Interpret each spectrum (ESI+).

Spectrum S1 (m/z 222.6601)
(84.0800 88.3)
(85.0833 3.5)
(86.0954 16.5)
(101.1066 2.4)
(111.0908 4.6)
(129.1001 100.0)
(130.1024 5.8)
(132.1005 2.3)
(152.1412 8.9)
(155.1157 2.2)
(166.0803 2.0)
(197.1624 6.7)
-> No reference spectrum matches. No confident formula. tR 2.5 min.

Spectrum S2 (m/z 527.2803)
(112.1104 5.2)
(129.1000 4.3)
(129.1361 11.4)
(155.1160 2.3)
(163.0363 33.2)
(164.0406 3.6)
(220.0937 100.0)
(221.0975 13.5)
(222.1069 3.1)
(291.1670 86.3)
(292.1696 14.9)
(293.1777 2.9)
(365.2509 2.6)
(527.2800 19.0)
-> [M+H]+ of C28H38N4O6; best candidate, uncertain: O=C(C=Cc1ccc(O)c(O)c1)NCCCNCCCCNCCCNC(=O)C=Cc1ccc(O)c(O)c1. Likely class: Cinnamic acids and derivatives. Estimated probability 0.64. tR 2.5 min.
Structure candidates for C28H38N4O6 [M+H]+, most likely first: O=C(C=Cc1ccc(O)c(O)c1)NCCCNCCCCNCCCNC(=O)C=Cc1ccc(O)c(O)c1, p=64% | NCCCNCCCCN(CCCNC(=O)C=Cc1ccc(O)c(O)c1)C(=O)C=Cc1ccc(O)c(O)c1, p=4% | NCCCN(CCCCN(CCCN)C(=O)C=Cc1ccc(O)c(O)c1)C(=O)C=Cc1ccc(O)c(O)c1, p=4% | not listed, p=28%
Fragment ions: 527.2800 C28H39N4O6+ (precursor) | 129.1361 C7H17N2+ | 112.1104 C7H14N+

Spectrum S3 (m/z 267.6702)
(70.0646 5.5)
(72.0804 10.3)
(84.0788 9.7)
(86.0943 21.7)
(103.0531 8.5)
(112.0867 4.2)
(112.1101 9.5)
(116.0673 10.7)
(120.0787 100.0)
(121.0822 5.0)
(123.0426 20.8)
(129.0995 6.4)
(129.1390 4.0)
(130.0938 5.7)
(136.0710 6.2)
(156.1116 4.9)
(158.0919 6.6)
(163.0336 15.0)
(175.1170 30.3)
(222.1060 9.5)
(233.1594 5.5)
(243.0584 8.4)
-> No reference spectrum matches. No confident formula. tR 2.6 min.

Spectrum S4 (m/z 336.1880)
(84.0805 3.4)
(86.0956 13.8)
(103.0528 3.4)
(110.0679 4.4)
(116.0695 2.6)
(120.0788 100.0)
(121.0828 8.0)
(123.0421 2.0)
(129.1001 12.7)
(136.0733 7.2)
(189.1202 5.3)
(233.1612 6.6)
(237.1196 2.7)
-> [M+H]+ of C17H25N3O4; a weak lead is Phe-Ile-Gly, CCC(C)C(NC(=O)C(N)Cc1ccccc1)C(=O)NCC(=O)O or something close to it. Estimated probability 0.52. tR 2.6 min.
Structure candidates for C17H25N3O4 [M+H]+, most likely first: Phe-Leu-Gly, CC(C)CC(NC(=O)C(N)Cc1ccccc1)C(=O)NCC(=O)O, p=11% | Phe-Ile-Gly, CCC(C)C(NC(=O)C(N)Cc1ccccc1)C(=O)NCC(=O)O, p=10% | not listed, p=79%
Fragment ions: 233.1612 C14H21N2O+ | 189.1202 C8H17N2O3+ | 86.0956 C5H12N+

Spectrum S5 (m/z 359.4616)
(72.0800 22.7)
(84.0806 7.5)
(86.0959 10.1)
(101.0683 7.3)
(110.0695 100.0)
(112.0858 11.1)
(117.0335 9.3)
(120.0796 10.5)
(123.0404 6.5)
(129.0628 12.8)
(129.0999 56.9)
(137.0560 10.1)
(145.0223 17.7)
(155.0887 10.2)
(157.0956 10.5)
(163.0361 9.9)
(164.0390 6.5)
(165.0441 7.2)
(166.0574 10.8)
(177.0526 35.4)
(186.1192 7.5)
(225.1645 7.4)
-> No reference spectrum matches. No confident formula. Low-mass fragments fit 101.0683 C4H9N2O+, 86.0959 C5H12N+, 84.0806 C5H10N+, 72.0800 C4H10N+. tR 2.6 min.

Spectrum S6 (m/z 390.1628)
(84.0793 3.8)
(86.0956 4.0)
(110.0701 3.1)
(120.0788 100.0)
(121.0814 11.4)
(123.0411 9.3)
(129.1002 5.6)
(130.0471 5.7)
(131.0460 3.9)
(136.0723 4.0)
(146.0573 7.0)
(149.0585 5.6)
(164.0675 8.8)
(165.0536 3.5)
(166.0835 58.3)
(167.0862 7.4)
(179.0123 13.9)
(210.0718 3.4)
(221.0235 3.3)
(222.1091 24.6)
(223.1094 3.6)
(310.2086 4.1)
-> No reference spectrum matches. Candidate ion formulas, none certain: C19H24N3O6+ (score 0.29, explains 92%). tR 2.6 min.

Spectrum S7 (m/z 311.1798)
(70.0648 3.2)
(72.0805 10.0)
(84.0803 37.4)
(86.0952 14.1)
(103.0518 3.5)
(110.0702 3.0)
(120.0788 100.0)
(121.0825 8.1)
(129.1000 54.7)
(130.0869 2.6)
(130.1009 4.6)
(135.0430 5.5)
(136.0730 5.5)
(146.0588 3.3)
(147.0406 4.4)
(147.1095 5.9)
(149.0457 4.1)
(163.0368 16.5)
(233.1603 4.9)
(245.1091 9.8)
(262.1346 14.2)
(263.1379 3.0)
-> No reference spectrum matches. No confident formula. Low-mass fragments fit 86.0952 C5H12N+, 84.0803 C5H10N+, 72.0805 C4H10N+. Often a marker: 84.0803 (lysine or pipecolate immonium); isomers are possible. tR 2.6 min.

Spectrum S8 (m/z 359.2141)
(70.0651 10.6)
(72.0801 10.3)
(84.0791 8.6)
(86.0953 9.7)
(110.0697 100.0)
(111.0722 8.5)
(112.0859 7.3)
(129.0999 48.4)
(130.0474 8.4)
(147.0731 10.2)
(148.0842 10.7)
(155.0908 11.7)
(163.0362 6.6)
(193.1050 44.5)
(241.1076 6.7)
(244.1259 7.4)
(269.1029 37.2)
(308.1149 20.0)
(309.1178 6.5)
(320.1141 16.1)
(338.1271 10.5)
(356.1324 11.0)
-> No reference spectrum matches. No confident formula. Low-mass fragments fit 86.0953 C5H12N+, 84.0791 C5H10N+, 72.0801 C4H10N+, 70.0651 C4H8N+. tR 2.6 min.

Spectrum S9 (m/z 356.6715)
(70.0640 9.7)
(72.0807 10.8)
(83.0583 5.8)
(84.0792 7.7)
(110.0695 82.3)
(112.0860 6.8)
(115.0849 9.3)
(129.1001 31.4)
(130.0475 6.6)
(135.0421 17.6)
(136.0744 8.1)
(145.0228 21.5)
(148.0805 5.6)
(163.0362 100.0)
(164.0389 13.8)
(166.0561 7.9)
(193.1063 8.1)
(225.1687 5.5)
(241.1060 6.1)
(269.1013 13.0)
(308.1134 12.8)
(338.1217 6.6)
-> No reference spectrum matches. No confident formula. Low-mass fragments fit 115.0849 C5H11N2O+, 84.0792 C5H10N+, 72.0807 C4H10N+, 70.0640 C4H8N+. tR 2.7 min.

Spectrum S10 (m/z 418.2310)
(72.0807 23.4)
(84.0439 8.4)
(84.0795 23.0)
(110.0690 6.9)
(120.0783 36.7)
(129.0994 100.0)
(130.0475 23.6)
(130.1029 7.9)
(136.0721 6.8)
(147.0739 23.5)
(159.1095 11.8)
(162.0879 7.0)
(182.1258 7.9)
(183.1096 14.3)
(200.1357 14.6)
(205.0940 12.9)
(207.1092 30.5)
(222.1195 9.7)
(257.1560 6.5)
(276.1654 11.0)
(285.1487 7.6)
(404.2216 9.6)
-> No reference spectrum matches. Candidate ion formulas, none certain: C22H32N3O5+ (score 0.14, explains 89%). Low-mass fragments fit 147.0739 C5H11N2O3+, 84.0795 C5H10N+, 72.0807 C4H10N+. Often a marker: 84.0795 (lysine or pipecolate immonium); isomers are possible. tR 2.7 min.

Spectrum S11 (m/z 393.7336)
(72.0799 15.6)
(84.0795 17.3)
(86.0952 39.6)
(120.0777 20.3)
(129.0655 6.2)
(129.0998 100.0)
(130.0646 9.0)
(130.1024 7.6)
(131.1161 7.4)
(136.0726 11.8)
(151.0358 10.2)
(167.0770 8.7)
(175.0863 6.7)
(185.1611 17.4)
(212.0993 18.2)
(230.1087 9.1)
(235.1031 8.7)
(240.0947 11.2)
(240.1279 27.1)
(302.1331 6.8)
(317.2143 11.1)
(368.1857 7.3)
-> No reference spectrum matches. No confident formula. Low-mass fragments fit 86.0952 C5H12N+, 84.0795 C5H10N+, 72.0799 C4H10N+. Often a marker: 86.0952 (leucine or isoleucine immonium), 84.0795 (lysine or pipecolate immonium); isomers are possible. tR 2.7 min.

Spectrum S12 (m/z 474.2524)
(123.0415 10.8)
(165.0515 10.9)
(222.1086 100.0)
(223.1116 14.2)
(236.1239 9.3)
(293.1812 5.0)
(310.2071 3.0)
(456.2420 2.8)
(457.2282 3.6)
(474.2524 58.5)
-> Likely Di-dihydrocaffeoyl spermidine, O=C(CCc1ccc(O)c(O)c1)NCCCCNCCCNC(=O)CCc1ccc(O)c(O)c1 (C25H35N3O6, [M+H]+). Likely class: Phenols. Estimated probability 0.80. tR 2.7 min.
Structure candidates for C25H35N3O6 [M+H]+, most likely first: Di-dihydrocaffeoyl spermidine, O=C(CCc1ccc(O)c(O)c1)NCCCCNCCCNC(=O)CCc1ccc(O)c(O)c1, p=80% | NCCCCN(CCCNC(=O)CCc1ccc(O)c(O)c1)C(=O)CCc1ccc(O)c(O)c1, p=6% | NCCCNCCCCN(C(=O)CCc1ccc(O)c(O)c1)C(=O)CCc1ccc(O)c(O)c1, p=3% | NCCCN(CCCCNC(=O)CCc1ccc(O)c(O)c1)C(=O)CCc1ccc(O)c(O)c1, p=3% | not listed, p=8%

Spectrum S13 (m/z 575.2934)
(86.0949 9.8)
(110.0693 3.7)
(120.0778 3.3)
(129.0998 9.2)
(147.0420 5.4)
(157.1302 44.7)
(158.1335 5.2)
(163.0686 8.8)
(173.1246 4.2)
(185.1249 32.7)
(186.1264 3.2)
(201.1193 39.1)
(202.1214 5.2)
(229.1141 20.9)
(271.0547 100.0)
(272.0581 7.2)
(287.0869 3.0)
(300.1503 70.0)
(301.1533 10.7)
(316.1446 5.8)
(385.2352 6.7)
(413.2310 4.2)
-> Likely formula C24H42N6O10 ([M+H]+, ion C24H43N6O10+). Likely class: Polypeptides. A better scan would help confirm this. Estimated probability 0.84. tR 2.8 min.
Fragment ions: 385.2352 C13H33N6O7+ | 86.0949 C5H12N+

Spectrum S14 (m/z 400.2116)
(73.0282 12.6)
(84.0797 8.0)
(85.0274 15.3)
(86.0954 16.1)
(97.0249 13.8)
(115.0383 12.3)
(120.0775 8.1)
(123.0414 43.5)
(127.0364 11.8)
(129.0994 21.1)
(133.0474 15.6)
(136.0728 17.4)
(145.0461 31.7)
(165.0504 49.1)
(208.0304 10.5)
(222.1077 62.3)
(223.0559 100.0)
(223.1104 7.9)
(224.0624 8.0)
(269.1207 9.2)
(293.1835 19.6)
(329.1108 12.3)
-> Ion formula probably C16H34NO10+. A better scan would help confirm this. tR 2.8 min.

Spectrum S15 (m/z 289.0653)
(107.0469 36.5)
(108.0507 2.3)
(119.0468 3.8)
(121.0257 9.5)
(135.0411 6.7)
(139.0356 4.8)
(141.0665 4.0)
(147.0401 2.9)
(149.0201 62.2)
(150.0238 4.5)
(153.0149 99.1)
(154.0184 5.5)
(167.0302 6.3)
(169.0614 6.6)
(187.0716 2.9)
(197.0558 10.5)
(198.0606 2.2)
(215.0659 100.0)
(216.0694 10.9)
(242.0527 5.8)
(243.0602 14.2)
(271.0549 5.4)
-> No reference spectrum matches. Candidate ion formulas, none certain: C10H13N2O8+ (score 0.90, explains 89%). The first would be C10H12N2O8 as [M+H]+. Under C10H13N2O8+: fragments: 271.0549 C10H11N2O7+, 243.0602 C9H11N2O6+, 215.0659 C8H11N2O5+, 197.0558 C8H9N2O4+, 169.0614 C7H9N2O3+, 167.0302 C3H7N2O6+, 153.0149 C2H5N2O6+, 149.0201 C3H5N2O5+, 139.0356 C2H7N2O5+, 135.0411 C8H7O2+, 121.0257 C7H5O2+, 107.0469 C7H7O+. Neutral losses: CH2O2 to 243.0602, C2H2O3 to 215.0659. tR 2.8 min.

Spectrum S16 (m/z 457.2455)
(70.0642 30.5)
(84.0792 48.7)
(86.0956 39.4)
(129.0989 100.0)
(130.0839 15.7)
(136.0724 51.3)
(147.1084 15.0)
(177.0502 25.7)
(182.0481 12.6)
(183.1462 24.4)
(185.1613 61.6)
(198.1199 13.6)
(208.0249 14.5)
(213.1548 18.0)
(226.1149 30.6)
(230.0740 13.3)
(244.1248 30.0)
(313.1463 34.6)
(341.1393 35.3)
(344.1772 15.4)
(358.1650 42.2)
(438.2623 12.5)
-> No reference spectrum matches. No confident formula. Low-mass fragments fit 86.0956 C5H12N+, 84.0792 C5H10N+, 70.0642 C4H8N+. Often a marker: 86.0956 (leucine or isoleucine immonium), 84.0792 (lysine or pipecolate immonium), 70.0642 (proline immonium); isomers are possible. tR 2.8 min.

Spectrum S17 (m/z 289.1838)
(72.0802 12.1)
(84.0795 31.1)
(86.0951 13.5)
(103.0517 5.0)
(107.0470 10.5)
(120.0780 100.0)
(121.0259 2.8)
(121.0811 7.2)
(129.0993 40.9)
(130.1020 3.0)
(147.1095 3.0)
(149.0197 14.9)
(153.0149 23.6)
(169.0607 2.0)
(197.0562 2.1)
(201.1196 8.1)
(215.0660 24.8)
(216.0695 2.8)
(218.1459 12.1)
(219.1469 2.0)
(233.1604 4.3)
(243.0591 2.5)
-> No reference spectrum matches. Candidate ion formulas, none certain: C12H25N4O4+ (score 0.08, explains 68%). Low-mass fragments fit 86.0951 C5H12N+, 84.0795 C5H10N+, 72.0802 C4H10N+. Often a marker: 84.0795 (lysine or pipecolate immonium); isomers are possible. tR 2.8 min.

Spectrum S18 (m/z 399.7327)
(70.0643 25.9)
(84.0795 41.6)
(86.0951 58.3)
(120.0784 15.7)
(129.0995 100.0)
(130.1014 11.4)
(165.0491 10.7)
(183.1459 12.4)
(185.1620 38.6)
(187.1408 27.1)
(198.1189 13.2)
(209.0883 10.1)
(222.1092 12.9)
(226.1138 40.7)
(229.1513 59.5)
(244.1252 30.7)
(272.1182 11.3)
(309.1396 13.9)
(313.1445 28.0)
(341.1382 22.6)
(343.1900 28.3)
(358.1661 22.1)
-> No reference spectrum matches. No confident formula. Low-mass fragments fit 86.0951 C5H12N+, 84.0795 C5H10N+, 70.0643 C4H8N+. Often a marker: 86.0951 (leucine or isoleucine immonium), 84.0795 (lysine or pipecolate immonium), 70.0643 (proline immonium); isomers are possible. tR 2.8 min.

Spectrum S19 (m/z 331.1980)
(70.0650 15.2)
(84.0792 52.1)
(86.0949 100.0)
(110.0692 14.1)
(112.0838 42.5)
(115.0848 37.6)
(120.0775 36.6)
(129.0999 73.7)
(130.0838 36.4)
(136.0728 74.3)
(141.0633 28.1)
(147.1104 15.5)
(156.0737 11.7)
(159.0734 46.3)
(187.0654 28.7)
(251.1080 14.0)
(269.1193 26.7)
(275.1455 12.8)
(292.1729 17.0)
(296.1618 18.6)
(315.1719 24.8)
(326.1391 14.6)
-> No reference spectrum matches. Candidate ion formulas, none certain: C19H27N2O3+ (score 0.15, explains 71%). Neutral losses: H2O + NH3 to 296.1618. Low-mass fragments fit 147.1104 C6H15N2O2+, 115.0848 C5H11N2O+, 86.0949 C5H12N+, 84.0792 C5H10N+, 70.0650 C4H8N+. Often a marker: 86.0949 (leucine or isoleucine immonium), 84.0792 (lysine or pipecolate immonium), 70.0650 (proline immonium); isomers are possible. tR 2.8 min.

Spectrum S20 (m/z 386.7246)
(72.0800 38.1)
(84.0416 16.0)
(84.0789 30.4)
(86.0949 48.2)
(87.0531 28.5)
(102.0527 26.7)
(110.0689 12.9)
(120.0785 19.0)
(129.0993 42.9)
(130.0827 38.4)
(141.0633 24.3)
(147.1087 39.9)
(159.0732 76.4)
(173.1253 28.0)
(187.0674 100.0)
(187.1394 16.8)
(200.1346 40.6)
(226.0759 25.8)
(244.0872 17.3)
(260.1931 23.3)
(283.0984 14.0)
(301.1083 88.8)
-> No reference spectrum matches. No confident formula. Low-mass fragments fit 102.0527 C4H8NO2+, 87.0531 C3H7N2O+, 86.0949 C5H12N+, 84.0789 C5H10N+, 72.0800 C4H10N+. Often a marker: 86.0949 (leucine or isoleucine immonium), 84.0789 (lysine or pipecolate immonium); isomers are possible. tR 2.9 min.

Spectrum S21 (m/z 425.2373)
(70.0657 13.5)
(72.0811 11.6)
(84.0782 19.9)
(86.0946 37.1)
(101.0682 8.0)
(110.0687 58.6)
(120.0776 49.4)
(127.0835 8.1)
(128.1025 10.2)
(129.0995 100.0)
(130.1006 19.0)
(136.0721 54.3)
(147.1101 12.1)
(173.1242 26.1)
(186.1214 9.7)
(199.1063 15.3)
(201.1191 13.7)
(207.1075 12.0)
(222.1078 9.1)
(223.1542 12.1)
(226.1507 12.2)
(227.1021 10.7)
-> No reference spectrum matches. No confident formula. Low-mass fragments fit 147.1101 C6H15N2O2+, 86.0946 C5H12N+, 72.0811 C4H10N+, 70.0657 C4H8N+. Often a marker: 86.0946 (leucine or isoleucine immonium); isomers are possible. tR 2.9 min.

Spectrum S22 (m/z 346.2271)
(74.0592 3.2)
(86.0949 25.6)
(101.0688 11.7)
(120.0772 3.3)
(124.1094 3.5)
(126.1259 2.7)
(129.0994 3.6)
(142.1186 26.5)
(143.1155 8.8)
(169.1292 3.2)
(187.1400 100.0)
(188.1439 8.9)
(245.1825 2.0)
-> Ion formula C16H32N3O5+; adduct and structure open. Much of the strong signal is not assigned to this ion. tR 2.9 min.

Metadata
Sample origin: Solanum tuberosum
Acquired on: maXis
Preparation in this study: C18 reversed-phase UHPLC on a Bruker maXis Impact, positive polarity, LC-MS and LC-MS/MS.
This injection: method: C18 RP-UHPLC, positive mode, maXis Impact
Data set: Food potato 2018
Keywords: Food, potato
